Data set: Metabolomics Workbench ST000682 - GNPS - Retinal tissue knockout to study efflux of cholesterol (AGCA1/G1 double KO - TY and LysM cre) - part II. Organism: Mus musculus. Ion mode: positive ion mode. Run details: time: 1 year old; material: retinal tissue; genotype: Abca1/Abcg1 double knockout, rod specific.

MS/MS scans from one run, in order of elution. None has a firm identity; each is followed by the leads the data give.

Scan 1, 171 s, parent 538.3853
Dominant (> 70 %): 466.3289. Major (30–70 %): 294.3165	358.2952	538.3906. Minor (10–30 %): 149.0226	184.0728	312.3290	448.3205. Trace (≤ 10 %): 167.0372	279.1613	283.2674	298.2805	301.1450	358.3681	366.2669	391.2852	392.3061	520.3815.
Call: Tentatively the lipid LPC 19:0 (C27H56NO7P, [M+H]+). This scan alone may not settle the call. Confidence 0.57.
Peaks: 184.0728 = C5H15NO4P+ | 294.3165 = C20H40N+ | 358.2952 = C20H40NO4+ | 391.2852 = C24H39O4+ | 448.3205 = C23H47NO5P+ (C4H10O2 lost) | 466.3289 = C23H49NO6P+ (C4H8O lost) | 538.3906 = C27H57NO7P+ (precursor)

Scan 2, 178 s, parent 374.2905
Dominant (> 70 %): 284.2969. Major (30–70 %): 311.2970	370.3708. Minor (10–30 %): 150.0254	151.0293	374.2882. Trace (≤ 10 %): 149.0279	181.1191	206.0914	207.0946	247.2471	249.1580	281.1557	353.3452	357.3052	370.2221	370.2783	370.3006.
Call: Ion formula probably C20H40NO5+.

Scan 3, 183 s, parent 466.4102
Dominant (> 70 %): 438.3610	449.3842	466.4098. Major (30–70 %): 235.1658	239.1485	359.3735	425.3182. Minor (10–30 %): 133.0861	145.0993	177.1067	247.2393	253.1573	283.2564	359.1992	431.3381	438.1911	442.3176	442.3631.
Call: Precursor loses NH3 to 449.3842.

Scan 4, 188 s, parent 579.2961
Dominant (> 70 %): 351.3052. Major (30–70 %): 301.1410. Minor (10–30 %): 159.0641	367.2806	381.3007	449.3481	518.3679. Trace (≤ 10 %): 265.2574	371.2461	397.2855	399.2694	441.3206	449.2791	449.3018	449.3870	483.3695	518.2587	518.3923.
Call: Ion formula probably C32H44NaO8+. This scan alone may not settle the call. Confidence 0.74.
Peaks: 159.0641 = C5H12NaO4+ | 301.1410 = C16H22NaO4+ | 351.3052 = C26H39+ | 399.2694 = C29H35O+

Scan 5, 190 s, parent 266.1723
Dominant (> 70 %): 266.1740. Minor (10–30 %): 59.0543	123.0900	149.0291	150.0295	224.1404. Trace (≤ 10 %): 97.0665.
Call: Ion formula probably C13H25NNaO3+. This ion alone may not settle the call.

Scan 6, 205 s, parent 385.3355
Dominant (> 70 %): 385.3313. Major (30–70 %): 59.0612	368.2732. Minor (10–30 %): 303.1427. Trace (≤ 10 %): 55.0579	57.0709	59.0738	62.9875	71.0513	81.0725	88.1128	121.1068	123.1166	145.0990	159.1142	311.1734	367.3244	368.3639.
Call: Precursor loses H2O to 367.3244. Small ions: 123.1166 C9H15+, 88.1128 C5H14N+, 59.0612 C2H7N2+.

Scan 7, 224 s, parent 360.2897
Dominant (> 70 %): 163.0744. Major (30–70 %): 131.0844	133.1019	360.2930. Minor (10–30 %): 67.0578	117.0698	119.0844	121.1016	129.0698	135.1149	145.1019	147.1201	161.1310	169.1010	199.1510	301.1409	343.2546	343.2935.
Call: Small ions: 145.1019 C11H13+, 133.1019 C10H13+, 129.0698 C10H9+, 121.1016 C9H13+, 117.0698 C9H9+.

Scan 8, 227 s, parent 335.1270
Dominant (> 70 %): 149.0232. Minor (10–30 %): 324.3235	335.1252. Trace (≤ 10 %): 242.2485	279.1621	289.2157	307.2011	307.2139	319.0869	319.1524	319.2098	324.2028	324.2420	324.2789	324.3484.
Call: Tentatively Benzyl butyl phthalate, CCCCOC(=O)c1ccccc1C(=O)OCc1ccccc1 or a related isomer (C19H20O4, [M+Na]+). This ion alone may not settle the call. Confidence 0.55.
Peaks: 149.0232 = C8H5O3+ | 335.1252 = C19H20NaO4+ (precursor)

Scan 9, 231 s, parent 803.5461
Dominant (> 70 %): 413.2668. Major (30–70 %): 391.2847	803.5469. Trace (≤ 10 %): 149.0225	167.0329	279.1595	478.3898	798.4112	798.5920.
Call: Ion formula probably C48H76NaO8+. Class: Benzene and substituted derivatives. Confidence 0.87.
Peaks: 279.1595 = C16H23O4+ | 413.2668 = C24H38NaO4+ | 803.5469 = C48H76NaO8+ (precursor)

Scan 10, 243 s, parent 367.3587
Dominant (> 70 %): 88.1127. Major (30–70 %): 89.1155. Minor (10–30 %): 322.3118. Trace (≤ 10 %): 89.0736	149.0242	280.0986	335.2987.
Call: Ion formula probably C24H47O2+. Some main peaks are unassigned, so the spectrum may be mixed.

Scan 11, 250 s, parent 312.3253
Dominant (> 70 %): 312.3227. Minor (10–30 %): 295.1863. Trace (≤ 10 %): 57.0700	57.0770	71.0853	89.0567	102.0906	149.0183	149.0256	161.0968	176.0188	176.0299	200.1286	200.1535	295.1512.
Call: Small ions: 71.0853 C5H11+, 57.0700 C4H9+.

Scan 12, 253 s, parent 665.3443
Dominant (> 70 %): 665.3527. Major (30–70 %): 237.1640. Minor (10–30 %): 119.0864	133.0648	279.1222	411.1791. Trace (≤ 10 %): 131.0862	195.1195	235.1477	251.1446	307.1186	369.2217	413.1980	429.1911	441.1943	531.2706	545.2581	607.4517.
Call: Formula candidates: C37H49N2O9+ (score 0.08, explains 92%). Small ions: 119.0864 C9H11+.

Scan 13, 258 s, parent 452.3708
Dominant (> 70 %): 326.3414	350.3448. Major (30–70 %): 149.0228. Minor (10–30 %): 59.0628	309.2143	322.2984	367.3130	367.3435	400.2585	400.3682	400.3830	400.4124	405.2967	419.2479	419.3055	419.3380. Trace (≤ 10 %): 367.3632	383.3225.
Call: The ion is C25H51NNaO4+. This ion alone may not settle the call.

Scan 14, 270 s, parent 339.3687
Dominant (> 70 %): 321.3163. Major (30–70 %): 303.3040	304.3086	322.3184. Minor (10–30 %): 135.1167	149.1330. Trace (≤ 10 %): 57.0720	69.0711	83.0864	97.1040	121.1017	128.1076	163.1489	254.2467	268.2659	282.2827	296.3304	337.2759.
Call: Small ions: 135.1167 C10H15+, 128.1076 C7H14NO+, 121.1017 C9H13+, 83.0864 C6H11+.

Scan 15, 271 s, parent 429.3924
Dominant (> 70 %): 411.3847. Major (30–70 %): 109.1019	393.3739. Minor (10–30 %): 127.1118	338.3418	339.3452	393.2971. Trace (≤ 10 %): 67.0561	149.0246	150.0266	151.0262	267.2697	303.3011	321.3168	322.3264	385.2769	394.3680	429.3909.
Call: Ion formula probably C26H53O4+. This scan alone may not settle the call. Confidence 0.67.
Peaks: 109.1019 = C8H13+ | 127.1118 = C8H15O+ | 267.2697 = C18H35O+ | 393.3739 = C26H49O2+ (2 H2O lost) | 411.3847 = C26H51O3+ (H2O lost) | 429.3909 = C26H53O4+ (precursor)

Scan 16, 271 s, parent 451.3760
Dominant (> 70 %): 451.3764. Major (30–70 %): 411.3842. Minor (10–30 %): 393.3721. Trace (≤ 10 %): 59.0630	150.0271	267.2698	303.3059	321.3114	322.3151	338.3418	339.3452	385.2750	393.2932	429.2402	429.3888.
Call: Ion C26H52NaO4+, likely [M+Na]+ of C26H52O4; structure open. Class: Fatty Acyls. This ion alone may not settle the call. Confidence 0.90.
Peaks: 267.2698 = C18H35O+ | 411.3842 = C26H51O3+ (HNaO lost) | 451.3764 = C26H52NaO4+ (precursor)

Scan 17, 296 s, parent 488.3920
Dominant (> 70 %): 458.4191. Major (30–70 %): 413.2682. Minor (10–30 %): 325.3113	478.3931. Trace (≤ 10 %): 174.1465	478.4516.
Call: Ion formula probably C27H54NO6+. Some main peaks are unassigned, so the spectrum may be mixed.

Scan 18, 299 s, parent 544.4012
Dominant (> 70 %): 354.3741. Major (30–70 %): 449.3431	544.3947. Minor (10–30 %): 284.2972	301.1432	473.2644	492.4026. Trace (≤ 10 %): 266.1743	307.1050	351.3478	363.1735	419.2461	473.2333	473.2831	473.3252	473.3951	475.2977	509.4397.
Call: Ion formula probably C33H54NO5+. Confidence 0.72.
Peaks: 301.1432 = C18H21O4+ | 354.3741 = C23H48NO+ | 449.3431 = C31H45O2+ (C2H9NO3 lost) | 544.3947 = C33H54NO5+ (precursor)

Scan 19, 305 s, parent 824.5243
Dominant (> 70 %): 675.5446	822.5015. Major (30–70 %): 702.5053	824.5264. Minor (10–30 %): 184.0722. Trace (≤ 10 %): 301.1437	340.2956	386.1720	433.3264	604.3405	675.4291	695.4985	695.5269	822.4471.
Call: Ion formula probably C46H76NNaO8P+. This ion alone may not settle the call.

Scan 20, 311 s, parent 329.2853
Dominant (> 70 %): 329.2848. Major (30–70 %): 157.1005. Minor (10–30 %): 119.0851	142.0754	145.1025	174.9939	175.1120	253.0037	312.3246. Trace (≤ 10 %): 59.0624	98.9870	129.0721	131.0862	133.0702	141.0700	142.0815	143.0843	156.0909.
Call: Small ions: 131.0862 C10H11+, 119.0851 C9H11+.

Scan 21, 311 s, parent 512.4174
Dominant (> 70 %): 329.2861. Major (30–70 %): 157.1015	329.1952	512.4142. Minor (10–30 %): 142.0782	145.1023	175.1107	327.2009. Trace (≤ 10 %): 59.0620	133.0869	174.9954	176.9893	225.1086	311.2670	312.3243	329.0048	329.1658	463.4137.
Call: Small ions: 157.1015 C12H13+, 145.1023 C11H13+, 133.0869 C6H13O3+.

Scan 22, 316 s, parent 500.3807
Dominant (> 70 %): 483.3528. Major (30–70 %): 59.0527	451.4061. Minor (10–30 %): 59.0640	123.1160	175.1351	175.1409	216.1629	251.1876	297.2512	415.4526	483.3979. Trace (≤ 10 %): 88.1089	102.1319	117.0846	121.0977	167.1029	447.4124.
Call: Precursor loses NH3 to 483.3528. Small ions: 121.0977 C4H13N2O2+.

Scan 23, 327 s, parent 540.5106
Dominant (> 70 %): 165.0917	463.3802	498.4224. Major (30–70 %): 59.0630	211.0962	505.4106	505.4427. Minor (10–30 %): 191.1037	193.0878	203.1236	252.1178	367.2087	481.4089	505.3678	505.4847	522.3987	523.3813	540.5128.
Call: Not annotated.

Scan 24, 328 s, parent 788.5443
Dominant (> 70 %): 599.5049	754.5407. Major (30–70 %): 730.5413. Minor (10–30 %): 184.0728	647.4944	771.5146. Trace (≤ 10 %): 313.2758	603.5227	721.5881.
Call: The ion is C42H79NO10P+. Class: Glycerophospholipids. Confidence 0.97.
Peaks: 184.0728 = C5H15NO4P+ | 313.2758 = C19H37O3+ | 599.5049 = C39H67O4+ | 730.5413 = C40H77NO8P+ (C2H2O2 lost)

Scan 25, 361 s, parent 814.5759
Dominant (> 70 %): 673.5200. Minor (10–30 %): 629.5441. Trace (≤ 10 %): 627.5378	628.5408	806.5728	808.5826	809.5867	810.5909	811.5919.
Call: Ion formula probably C48H81NO7P+. This ion alone may not settle the call. Confidence 0.52.
